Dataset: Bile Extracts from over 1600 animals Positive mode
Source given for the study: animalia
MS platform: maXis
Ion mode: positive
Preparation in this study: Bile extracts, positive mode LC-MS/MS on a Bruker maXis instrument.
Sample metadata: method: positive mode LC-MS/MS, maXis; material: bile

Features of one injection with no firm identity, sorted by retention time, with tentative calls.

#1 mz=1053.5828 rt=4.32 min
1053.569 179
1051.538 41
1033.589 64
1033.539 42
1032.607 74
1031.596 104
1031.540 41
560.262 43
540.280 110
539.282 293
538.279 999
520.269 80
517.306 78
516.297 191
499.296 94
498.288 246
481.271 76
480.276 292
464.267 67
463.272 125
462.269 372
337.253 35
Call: Composition C52H90N2NaO14S2+; not identified further. Much of the strong signal is not assigned to this ion.

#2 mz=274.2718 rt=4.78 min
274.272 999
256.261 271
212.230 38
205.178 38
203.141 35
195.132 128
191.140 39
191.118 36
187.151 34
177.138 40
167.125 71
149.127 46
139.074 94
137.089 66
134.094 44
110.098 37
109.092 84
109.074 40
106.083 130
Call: Tentative composition C16H36NO2+. A better scan would help confirm this.

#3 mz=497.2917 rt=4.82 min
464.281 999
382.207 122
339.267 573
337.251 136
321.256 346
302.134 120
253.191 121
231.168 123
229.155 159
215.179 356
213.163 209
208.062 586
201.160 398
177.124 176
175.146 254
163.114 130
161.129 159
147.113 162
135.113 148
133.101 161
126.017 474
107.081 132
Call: Composition C27H45O6S+; not identified further. A better scan would help confirm this. Much of the strong signal is not assigned to this ion.

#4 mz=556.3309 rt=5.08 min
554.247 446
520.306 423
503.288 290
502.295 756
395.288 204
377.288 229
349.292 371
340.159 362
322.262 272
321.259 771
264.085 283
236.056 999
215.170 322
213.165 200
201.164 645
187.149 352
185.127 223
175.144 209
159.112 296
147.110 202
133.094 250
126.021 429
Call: C29H50NO7S+; most likely C29H49NO7S as [M+H]+. No structure assigned. Class: Steroids and steroid derivatives. Confidence 0.79.
Peaks:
  126.021 C2H8NO3S+
  201.164 C15H21+
  213.165 C16H21+
  321.259 C21H37S+
  340.159 C17H26NO4S+
  520.306 C29H46NO5S+ (2 H2O lost)
Possible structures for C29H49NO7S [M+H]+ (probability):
  CC(C(=O)CCC(C)C1CCC2C3C(O)CC4CC(O)CCC4(C)C3CCC12C)C(=O)NCCS(=O)(=O)O (in silico) 0.23
  not listed 0.77

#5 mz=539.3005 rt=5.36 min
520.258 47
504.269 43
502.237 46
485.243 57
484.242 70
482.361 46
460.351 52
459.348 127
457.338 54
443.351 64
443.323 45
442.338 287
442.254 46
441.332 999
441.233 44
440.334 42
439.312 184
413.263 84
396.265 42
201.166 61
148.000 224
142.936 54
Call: C27H48NaO7S+; most likely C27H48O7S as [M+Na]+. No structure assigned. Class: Steroids and steroid derivatives. A better scan would help confirm this. Confidence 0.87.
Peaks:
  201.166 C12H25S+
  441.233 C23H37O6S+ (C4H11NaO lost)
  441.332 C27H46NaO3+ (H2O4S lost)
  443.351 C27H48NaO3+ (O4S lost)
  459.348 C27H48NaO4+ (SO3 lost)

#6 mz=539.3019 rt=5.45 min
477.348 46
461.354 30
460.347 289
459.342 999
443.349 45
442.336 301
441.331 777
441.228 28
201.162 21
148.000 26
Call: C27H48NaO7S+; most likely C27H48O7S as [M+Na]+. No structure assigned. Class: Steroids and steroid derivatives. Confidence 0.86.
Peaks:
  441.331 C27H46NaO3+ (H2O4S lost)
  443.349 C27H48NaO3+ (O4S lost)
  459.342 C27H48NaO4+ (SO3 lost)

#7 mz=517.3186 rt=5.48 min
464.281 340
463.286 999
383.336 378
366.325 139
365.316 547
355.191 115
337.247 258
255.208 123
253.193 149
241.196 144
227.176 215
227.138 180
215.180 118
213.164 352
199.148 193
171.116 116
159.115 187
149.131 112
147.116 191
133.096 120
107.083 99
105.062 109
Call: C27H49O7S+; most likely C27H48O7S as [M+H]+. No structure assigned. Class: Steroids and steroid derivatives. Confidence 0.85.
Peaks:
  147.116 C11H15+
  149.131 C11H17+
  159.115 C12H15+
  171.116 C13H15+
  199.148 C15H19+
  213.164 C16H21+
  215.180 C16H23+
  241.196 C18H25+
  253.193 C19H25+
  255.208 C19H27+
  355.191 C19H31O4S+ (C8H18O3 lost)
  383.336 C24H47OS+ (C3H2O6 lost)
  463.286 C27H43O4S+ (3 H2O lost)
Possible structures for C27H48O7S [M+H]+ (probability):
  CC(CCCC(C)C1CCC2C3C(O)CC4CC(O)CCC4(C)C3CC(O)C12C)COS(=O)(=O)O (in silico) 0.13
  not listed 0.87

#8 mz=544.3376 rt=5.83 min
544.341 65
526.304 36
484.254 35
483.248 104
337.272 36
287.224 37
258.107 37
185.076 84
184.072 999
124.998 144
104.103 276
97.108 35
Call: C28H51NO7P+; most likely C28H50NO7P as [M+H]+. No structure assigned. A better scan would help confirm this. Confidence 0.74.
Peaks:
  184.072 C5H15NO4P+
  544.341 C28H51NO7P+ precursor

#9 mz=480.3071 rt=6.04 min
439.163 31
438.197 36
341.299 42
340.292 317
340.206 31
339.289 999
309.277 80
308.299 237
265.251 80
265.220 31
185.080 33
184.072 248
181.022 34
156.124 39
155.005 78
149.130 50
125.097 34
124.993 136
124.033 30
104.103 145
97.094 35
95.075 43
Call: Composition C23H47NO7P+; not identified further. Class: Glycerophospholipids. A better scan would help confirm this. Confidence 0.97.
Peaks:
  184.072 C5H15NO4P+
  265.251 C18H33O+
  309.277 C20H37O2+ (C3H10NO5P lost)
  339.289 C21H39O3+ (C2H8NO4P lost)

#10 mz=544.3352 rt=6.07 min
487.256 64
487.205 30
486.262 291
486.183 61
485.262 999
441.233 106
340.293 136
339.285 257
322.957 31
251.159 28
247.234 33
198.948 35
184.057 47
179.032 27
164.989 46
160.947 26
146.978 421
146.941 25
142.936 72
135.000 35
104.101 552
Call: Likely the lipid LPC 18:1 (C26H52NO7P, [M+Na]+). Confidence 0.77.
Peaks:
  184.057 C6H11NNaO4+
  339.285 C19H40NaO3+
  441.233 C21H39NaO6P+ (C5H13NO lost)
  485.262 C23H43NaO7P+ (C3H9N lost)
  486.262 C22H42NNaO7P+ (C4H10 lost)

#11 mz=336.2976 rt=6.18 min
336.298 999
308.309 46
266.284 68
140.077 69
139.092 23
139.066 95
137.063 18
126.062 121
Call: Tentative composition C20H38N3O+. A better scan would help confirm this.

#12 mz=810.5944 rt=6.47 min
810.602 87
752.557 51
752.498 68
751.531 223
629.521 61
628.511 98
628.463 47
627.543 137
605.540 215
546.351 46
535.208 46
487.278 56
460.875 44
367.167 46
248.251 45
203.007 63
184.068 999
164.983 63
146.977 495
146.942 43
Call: Tentative composition C46H85NO8P+. Much of the strong signal is not assigned to this ion.

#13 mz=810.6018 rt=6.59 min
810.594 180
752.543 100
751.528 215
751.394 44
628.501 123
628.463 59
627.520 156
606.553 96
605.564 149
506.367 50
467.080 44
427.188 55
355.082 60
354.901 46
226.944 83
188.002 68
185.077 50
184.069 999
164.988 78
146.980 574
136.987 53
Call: Tentative composition C44H86NNaO8P+. Class: Glycerophospholipids. Confidence 0.51.
Peaks:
  185.077 C7H14NaO4+
  628.463 C33H68NNaO6P+ (C11H18O2 lost)
  751.528 C41H77NaO8P+ (C3H9N lost)
  810.594 C44H86NNaO8P+ precursor

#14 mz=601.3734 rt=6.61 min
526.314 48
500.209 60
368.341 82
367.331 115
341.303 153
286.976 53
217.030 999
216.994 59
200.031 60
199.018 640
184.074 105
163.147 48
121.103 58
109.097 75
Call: C33H54NaO8+; most likely C33H54O8 as [M+Na]+. No structure assigned. Class: Steroids and steroid derivatives. Confidence 0.88.
Peaks:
  163.147 C12H19+
  216.994 C5H6NaO8+
  341.303 C21H41O3+

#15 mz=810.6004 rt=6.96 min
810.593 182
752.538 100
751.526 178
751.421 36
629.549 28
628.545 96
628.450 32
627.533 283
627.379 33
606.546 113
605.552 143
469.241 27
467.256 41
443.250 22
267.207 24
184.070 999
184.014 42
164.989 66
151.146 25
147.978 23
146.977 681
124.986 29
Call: Composition C46H85NO8P+; not identified further. A better scan would help confirm this.
